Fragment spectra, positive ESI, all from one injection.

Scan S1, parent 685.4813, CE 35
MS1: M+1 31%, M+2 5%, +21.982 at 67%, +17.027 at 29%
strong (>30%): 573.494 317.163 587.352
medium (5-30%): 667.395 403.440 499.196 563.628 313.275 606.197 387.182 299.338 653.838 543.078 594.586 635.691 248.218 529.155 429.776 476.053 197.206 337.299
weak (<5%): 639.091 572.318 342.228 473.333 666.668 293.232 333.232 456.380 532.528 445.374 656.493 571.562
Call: Best ion formula, uncertain: C38H70O8P+. A better scan would help confirm this. Some main peaks are unassigned, so the spectrum may be mixed. Retention time: 2466 s.

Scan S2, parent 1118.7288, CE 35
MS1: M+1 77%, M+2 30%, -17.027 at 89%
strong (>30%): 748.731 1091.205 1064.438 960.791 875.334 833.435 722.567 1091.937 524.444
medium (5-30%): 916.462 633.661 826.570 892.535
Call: Best ion formula, uncertain: C60H96N9O11+. Another ion of the same compound would help confirm this. Some main peaks are unassigned, so the spectrum may be mixed. Retention time: 2440 s.

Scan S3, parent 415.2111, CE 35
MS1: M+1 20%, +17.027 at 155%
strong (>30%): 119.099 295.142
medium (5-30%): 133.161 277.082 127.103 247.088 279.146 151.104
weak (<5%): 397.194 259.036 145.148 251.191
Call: Best ion formula, uncertain: C24H31O6+. Another ion of the same compound would help confirm this. Some main peaks are unassigned, so the spectrum may be mixed. Retention time: 2429 s.

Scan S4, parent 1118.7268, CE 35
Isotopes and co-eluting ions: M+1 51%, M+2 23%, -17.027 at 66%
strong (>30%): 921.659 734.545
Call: Best ion formula, uncertain: C60H96N9O11+. Another ion of the same compound would help confirm this. Confidence 0.64. Retention time: 2430 s.

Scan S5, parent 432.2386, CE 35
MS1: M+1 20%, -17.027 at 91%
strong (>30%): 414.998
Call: Best ion formula, uncertain: C24H34NO6+. A better scan would help confirm this. Some main peaks are unassigned, so the spectrum may be mixed. Retention time: 2432 s.

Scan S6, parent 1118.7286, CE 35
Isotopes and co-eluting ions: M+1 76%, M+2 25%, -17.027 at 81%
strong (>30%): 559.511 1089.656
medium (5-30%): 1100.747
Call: Best ion formula, uncertain: C60H96N9O11+. Another ion of the same compound would help confirm this. Some main peaks are unassigned, so the spectrum may be mixed. Retention time: 2404 s.

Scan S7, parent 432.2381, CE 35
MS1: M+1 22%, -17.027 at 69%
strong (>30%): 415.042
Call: Reads as siloxane background ion. Confidence 0.95. Retention time: 2426 s.

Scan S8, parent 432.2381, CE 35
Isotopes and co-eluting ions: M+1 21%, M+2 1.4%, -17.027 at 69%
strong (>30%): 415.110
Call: Best ion formula, uncertain: C24H34NO6+. A better scan would help confirm this. Some main peaks are unassigned, so the spectrum may be mixed. Retention time: 2427 s.

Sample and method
Species named by the depositors: Brassica oleracea var. capitata
Acquired on: LTQ-FT (Thermo Fisher Scientific)
Sample metadata: organism: Brassica oleracea var. capitata; cultivar: Kinkei201gou; tissue: leaf
Study: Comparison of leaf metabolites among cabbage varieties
